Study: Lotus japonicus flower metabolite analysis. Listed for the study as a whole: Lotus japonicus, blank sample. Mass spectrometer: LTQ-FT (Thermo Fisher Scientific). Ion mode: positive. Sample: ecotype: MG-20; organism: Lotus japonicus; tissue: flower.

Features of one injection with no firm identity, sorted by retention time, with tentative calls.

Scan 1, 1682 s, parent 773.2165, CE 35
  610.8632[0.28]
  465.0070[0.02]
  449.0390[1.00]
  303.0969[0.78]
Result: Best ion formula, uncertain: C33H41O21+. A better scan would help confirm this. Some main peaks are unassigned, so the spectrum may be mixed.

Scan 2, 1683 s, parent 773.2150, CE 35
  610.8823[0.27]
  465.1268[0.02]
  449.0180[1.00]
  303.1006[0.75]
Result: Best ion formula, uncertain: C33H41O21+. A better scan would help confirm this.
Annotated peaks: m/z 303.1006 C20H15O3+; m/z 449.0180 C15H13O16+

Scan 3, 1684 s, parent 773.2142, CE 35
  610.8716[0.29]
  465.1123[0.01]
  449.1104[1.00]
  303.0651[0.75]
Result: Best ion formula, uncertain: C33H41O21+.
Annotated peaks: m/z 303.0651 C19H11O4+; m/z 449.1104 C21H21O11+

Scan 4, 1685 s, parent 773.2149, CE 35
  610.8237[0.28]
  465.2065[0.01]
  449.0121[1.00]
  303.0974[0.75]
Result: Best ion formula, uncertain: C33H41O21+. A better scan would help confirm this. Some main peaks are unassigned, so the spectrum may be mixed.

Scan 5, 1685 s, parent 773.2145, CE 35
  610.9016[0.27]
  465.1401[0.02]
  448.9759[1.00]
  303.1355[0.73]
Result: Best ion formula, uncertain: C33H41O21+. A better scan would help confirm this. Some main peaks are unassigned, so the spectrum may be mixed.

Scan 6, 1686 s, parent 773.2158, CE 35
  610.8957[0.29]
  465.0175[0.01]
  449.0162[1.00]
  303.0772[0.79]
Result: Best ion formula, uncertain: C33H41O21+. A better scan would help confirm this. Some main peaks are unassigned, so the spectrum may be mixed.

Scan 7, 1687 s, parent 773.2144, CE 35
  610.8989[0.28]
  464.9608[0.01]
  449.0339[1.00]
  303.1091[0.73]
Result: Best ion formula, uncertain: C33H41O21+. A better scan would help confirm this.
Annotated peaks: m/z 303.1091 C13H19O8+; m/z 449.0339 C19H13O13+

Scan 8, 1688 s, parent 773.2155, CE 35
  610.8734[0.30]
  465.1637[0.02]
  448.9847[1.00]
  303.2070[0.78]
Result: Best ion formula, uncertain: C33H41O21+. A better scan would help confirm this. Some main peaks are unassigned, so the spectrum may be mixed.

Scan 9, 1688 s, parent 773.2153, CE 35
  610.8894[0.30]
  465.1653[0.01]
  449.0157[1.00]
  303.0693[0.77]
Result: Best ion formula, uncertain: C33H41O21+. A better scan would help confirm this.
Annotated peaks: m/z 303.0693 C12H15O9+; m/z 449.0157 C15H13O16+

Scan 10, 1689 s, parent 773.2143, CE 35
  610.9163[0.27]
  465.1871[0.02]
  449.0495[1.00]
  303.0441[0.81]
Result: Best ion formula, uncertain: C33H41O21+. A better scan would help confirm this. Some main peaks are unassigned, so the spectrum may be mixed.

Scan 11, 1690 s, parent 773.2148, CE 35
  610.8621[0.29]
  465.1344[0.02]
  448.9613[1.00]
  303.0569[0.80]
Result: Best ion formula, uncertain: C33H41O21+. A better scan would help confirm this. Some main peaks are unassigned, so the spectrum may be mixed.

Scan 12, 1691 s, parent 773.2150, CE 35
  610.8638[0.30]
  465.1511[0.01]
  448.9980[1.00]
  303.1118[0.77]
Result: Best ion formula, uncertain: C33H41O21+. A better scan would help confirm this. Some main peaks are unassigned, so the spectrum may be mixed.

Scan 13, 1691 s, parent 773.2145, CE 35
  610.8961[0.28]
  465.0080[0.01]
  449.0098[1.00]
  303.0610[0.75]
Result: Best ion formula, uncertain: C33H41O21+. A better scan would help confirm this. Some main peaks are unassigned, so the spectrum may be mixed.

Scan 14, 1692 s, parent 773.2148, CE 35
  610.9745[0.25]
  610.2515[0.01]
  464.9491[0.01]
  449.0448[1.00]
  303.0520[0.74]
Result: Best ion formula, uncertain: C33H41O21+. A better scan would help confirm this.
Annotated peaks: m/z 303.0520 C15H11O7+; m/z 449.0448 C12H17O18+

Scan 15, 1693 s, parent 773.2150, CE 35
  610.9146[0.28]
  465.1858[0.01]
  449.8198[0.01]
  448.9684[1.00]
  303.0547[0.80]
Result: Best ion formula, uncertain: C33H41O21+. A better scan would help confirm this.
Annotated peaks: m/z 303.0547 C8H15O12+; m/z 448.9684 C10H9O20+

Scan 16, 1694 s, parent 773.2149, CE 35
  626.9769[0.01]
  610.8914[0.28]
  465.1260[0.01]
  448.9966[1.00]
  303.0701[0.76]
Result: Best ion formula, uncertain: C33H41O21+. A better scan would help confirm this.
Annotated peaks: m/z 303.0701 C12H15O9+

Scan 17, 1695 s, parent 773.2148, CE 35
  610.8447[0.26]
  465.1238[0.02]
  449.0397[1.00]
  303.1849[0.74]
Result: Best ion formula, uncertain: C33H41O21+. A better scan would help confirm this. Some main peaks are unassigned, so the spectrum may be mixed.

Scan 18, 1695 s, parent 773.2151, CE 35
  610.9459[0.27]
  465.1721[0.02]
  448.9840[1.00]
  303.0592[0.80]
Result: Best ion formula, uncertain: C33H41O21+. A better scan would help confirm this. Some main peaks are unassigned, so the spectrum may be mixed.

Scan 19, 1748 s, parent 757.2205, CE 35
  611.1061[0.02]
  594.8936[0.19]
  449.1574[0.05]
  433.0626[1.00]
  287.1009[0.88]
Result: Best ion formula, uncertain: C33H41O20+. A better scan would help confirm this. Some main peaks are unassigned, so the spectrum may be mixed.

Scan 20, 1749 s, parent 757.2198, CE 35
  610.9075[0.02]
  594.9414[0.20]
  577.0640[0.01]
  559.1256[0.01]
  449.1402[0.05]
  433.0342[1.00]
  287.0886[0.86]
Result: [M]+ of C33H41O20; a weak lead is cyanidin 3-O-rutinoside 5-O-glucoside, CC1OC(OCC2OC(Oc3cc4c(OC5OC(CO)C(O)C(O)C5O)cc(O)cc4[o+]c3-c3ccc(O)c(O)c3)C(O)C(O)C2O)C(O)C(O)C1O or something close to it. A better scan would help confirm this.
Candidates, with the chance of each: cyanidin 3-O-rutinoside 5-O-glucoside, CC1OC(OCC2OC(Oc3cc4c(OC5OC(CO)C(O)C(O)C5O)cc(O)cc4[o+]c3-c3ccc(O)c(O)c3)C(O)C(O)C2O)C(O)C(O)C1O as [M]+ 4%; Cyanidin 3-(2G-glucosylrutinoside), CC1OC(OCC2OC(Oc3cc4c(O)cc(O)cc4[o+]c3-c3ccc(O)c(O)c3)C(OC3OC(CO)C(O)C(O)C3O)C(O)C2O)C(O)C(O)C1O as [M]+ 3%; CC1OC(Oc2cc(O)c3c(=O)c(OC4OC(CO)C(O)C(O)C4OC4OC(CO)C(O)C(O)C4O)c(-c4ccc(O)cc4)oc3c2)C(O)C(O)C1O as [M+H]+ 3%; something else 90%
Annotated peaks: m/z 287.0886 C16H15O5+; m/z 433.0342 C8H17O20+; m/z 449.1402 C22H25O10+

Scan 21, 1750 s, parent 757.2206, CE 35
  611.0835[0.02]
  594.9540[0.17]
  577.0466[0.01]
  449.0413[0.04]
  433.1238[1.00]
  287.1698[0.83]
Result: Best ion formula, uncertain: C33H41O20+. A better scan would help confirm this. Some main peaks are unassigned, so the spectrum may be mixed.

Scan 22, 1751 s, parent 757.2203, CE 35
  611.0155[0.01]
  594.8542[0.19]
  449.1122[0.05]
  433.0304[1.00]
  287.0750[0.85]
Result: [M]+ of C33H41O20; a weak lead is cyanidin 3-O-rutinoside 5-O-glucoside, CC1OC(OCC2OC(Oc3cc4c(OC5OC(CO)C(O)C(O)C5O)cc(O)cc4[o+]c3-c3ccc(O)c(O)c3)C(O)C(O)C2O)C(O)C(O)C1O or something close to it. A better scan would help confirm this.
Candidates, with the chance of each: cyanidin 3-O-rutinoside 5-O-glucoside, CC1OC(OCC2OC(Oc3cc4c(OC5OC(CO)C(O)C(O)C5O)cc(O)cc4[o+]c3-c3ccc(O)c(O)c3)C(O)C(O)C2O)C(O)C(O)C1O as [M]+ 4%; Cyanidin 3-(2G-glucosylrutinoside), CC1OC(OCC2OC(Oc3cc4c(O)cc(O)cc4[o+]c3-c3ccc(O)c(O)c3)C(OC3OC(CO)C(O)C(O)C3O)C(O)C2O)C(O)C(O)C1O as [M]+ 3%; CC1OC(Oc2cc(O)c3c(=O)c(OC4OC(CO)C(O)C(O)C4OC4OC(CO)C(O)C(O)C4O)c(-c4ccc(O)cc4)oc3c2)C(O)C(O)C1O as [M+H]+ 3%; something else 90%
Annotated peaks: m/z 287.0750 C12H15O8+; m/z 433.0304 C8H17O20+
